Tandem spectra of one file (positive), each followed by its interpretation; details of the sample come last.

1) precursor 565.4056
57.034 -> 0.01 = C3H5O+; 57.070 -> 0.02 = C4H9+; 67.054 -> 0.01 = C5H7+; 69.070 -> 0.01 = C5H9+; 71.085 -> 0.02 = C5H11+; 81.070 -> 0.03 = C6H9+; 85.101 -> 0.02 = C6H13+; 95.085 -> 0.03 = C7H11+; 135.117 -> 0.01; 155.142 -> 0.02 = C10H19O+; 173.153 -> 0.01 = C10H21O2+; 182.153 -> 0.01; 193.120 -> 0.01 = C10H18NaO2+; 229.179 -> 0.09 = C13H25O3+; 279.231 -> 0.02 = C18H31O2+; 337.234 -> 0.27 = C18H34NaO4+; 338.237 -> 0.03; 365.265 -> 0.02 = C20H38NaO4+; 393.260 -> 0.03 = C21H38NaO5+; 421.291 -> 0.17 = C23H42NaO5+; 422.295 -> 0.02; 565.406 -> 1.00 = C31H58NaO7+ precursor
Ion formula probably C31H58NaO7+. Retention 9.6 min.

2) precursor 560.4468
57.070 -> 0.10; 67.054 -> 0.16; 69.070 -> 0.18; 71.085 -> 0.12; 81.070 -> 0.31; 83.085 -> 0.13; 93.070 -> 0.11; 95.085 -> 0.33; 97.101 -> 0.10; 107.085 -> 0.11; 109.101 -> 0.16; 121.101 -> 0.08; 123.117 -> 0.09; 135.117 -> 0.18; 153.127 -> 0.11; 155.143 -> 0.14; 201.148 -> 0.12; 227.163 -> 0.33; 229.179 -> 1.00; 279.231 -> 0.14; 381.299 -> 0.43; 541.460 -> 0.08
Fragments with one fitting formula: 155.143 C10H19O+, 153.127 C10H17O+, 135.117 C10H15+, 123.117 C9H15+, 109.101 C8H13+, 107.085 C8H11+, 97.101 C7H13+, 95.085 C7H11+, 93.070 C7H9+, 83.085 C6H11+, 81.070 C6H9+, 71.085 C5H11+, 69.070 C5H9+, 67.054 C5H7+, 57.070 C4H9+. Retention 9.6 min.

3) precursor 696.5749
57.070 -> 0.29 = C4H9+; 67.054 -> 0.54 = C5H7+; 69.070 -> 0.30 = C5H9+; 74.096 -> 0.45; 81.070 -> 0.65 = C6H9+; 83.085 -> 0.32 = C6H11+; 93.070 -> 0.37 = C7H9+; 95.085 -> 0.75 = C7H11+; 97.101 -> 0.28 = C7H13+; 107.085 -> 0.31 = C8H11+; 109.101 -> 0.53 = C8H13+; 119.085 -> 0.26 = C9H11+; 121.101 -> 0.38; 135.116 -> 0.33 = C10H15+; 227.127 -> 1.00 = C12H19O4+; 257.211 -> 0.27 = C15H29O3+; 261.220 -> 0.27 = C18H29O+; 262.253 -> 0.24 = C18H32N+; 337.273 -> 0.37 = C21H37O3+; 339.288 -> 0.83 = C21H39O3+; 351.252 -> 0.26 = C21H35O4+; 615.494 -> 0.30
Ion formula probably C41H78NO7+. A better scan would help confirm this. Retention 9.7 min.

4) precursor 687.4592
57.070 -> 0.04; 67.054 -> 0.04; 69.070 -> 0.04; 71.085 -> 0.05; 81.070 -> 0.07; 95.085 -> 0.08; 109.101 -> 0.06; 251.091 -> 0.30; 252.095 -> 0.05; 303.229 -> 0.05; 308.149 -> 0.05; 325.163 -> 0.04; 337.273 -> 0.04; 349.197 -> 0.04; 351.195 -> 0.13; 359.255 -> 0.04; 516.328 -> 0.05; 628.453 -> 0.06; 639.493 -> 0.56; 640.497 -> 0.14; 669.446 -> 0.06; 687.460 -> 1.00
Fragments with one fitting formula: 109.101 C8H13+, 95.085 C7H11+, 81.070 C6H9+, 71.085 C5H11+, 69.070 C5H9+, 67.054 C5H7+, 57.070 C4H9+. Retention 9.7 min.

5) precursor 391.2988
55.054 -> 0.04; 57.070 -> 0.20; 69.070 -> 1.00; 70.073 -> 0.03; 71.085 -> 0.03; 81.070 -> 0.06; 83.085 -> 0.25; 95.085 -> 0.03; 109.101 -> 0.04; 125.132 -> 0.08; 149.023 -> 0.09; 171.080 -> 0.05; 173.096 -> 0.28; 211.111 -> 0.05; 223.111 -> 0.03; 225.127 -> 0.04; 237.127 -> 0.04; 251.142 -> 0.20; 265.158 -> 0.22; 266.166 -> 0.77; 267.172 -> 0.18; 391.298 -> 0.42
Ranked ion formulas (unconfirmed): C28H39O+, score 0.79. Assuming C28H39O+: main product ions: 265.158 C19H21O+, 251.142 C18H19O+, 237.127 C17H17O+, 225.127 C16H17O+, 211.111 C15H15O+, 173.096 C12H13O+, 171.080 C12H11O+, 125.132 C9H17+, 83.085 C6H11+, 81.070 C6H9+, 69.070 C5H9+, 57.070 C4H9+, 55.054 C4H7+. Retention 9.7 min.

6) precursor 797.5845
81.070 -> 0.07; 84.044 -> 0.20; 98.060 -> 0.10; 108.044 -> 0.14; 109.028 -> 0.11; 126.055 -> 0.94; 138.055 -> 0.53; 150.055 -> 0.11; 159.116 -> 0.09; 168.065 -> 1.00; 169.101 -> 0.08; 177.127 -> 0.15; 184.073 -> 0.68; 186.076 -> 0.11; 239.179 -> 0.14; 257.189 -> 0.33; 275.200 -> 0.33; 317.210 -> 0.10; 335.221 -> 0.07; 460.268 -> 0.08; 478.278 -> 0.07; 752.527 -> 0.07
Fragments with one fitting formula: 169.101 C13H13+, 168.065 C8H10NO3+, 159.116 C12H15+, 138.055 C7H8NO2+, 126.055 C6H8NO2+, 109.028 C6H5O2+, 108.044 C6H6NO+, 98.060 C5H8NO+, 84.044 C4H6NO+, 81.070 C6H9+. Possible markers: 84.044 (glutamate or glutamine fragment). Retention 9.7 min.

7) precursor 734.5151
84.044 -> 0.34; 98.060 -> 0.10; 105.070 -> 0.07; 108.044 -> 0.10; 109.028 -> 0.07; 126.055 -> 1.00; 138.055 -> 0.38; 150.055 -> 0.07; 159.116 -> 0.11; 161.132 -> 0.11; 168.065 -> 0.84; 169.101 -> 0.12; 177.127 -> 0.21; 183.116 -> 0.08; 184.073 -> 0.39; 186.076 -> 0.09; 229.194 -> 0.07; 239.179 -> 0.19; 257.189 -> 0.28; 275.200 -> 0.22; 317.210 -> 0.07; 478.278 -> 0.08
Ranked ion formulas (unconfirmed): C40H73NNaO9+, score 0.26. Fragments with one fitting formula: 169.101 C13H13+, 168.065 C8H10NO3+, 161.132 C12H17+, 159.116 C12H15+, 138.055 C7H8NO2+, 126.055 C6H8NO2+, 109.028 C6H5O2+, 108.044 C6H6NO+, 105.070 C8H9+, 98.060 C5H8NO+, 84.044 C4H6NO+. Possible markers: 84.044 (glutamate or glutamine fragment). Retention 9.7 min.

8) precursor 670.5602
57.070 -> 0.42 = C4H9+; 67.054 -> 0.66 = C5H7+; 69.070 -> 0.52 = C5H9+; 71.085 -> 0.34 = C5H11+; 81.070 -> 0.90 = C6H9+; 83.085 -> 0.56 = C6H11+; 93.070 -> 0.31 = C7H9+; 95.085 -> 1.00 = C7H11+; 97.101 -> 0.54 = C7H13+; 107.085 -> 0.30 = C8H11+; 109.101 -> 0.64 = C8H13+; 121.101 -> 0.41; 123.117 -> 0.29 = C9H15+; 135.117 -> 0.37 = C10H15+; 227.128 -> 0.31 = C12H19O4+; 333.203 -> 0.50; 335.219 -> 0.48; 337.273 -> 0.97 = C21H37O3+; 339.288 -> 0.66 = C21H39O3+; 355.283 -> 0.29 = C21H39O4+; 610.465 -> 0.28; 617.510 -> 0.35
Ion formula probably C39H76NO7+. Retention 9.7 min.

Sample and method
Organism: Alternaria
MS platform: Q Exactive
Method: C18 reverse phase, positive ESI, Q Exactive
Extract: ethyl acetate
Time: 3 weeks
Material: fungal culture extract
Study: Chemical and Genetic Fungal Diversity
MassIVE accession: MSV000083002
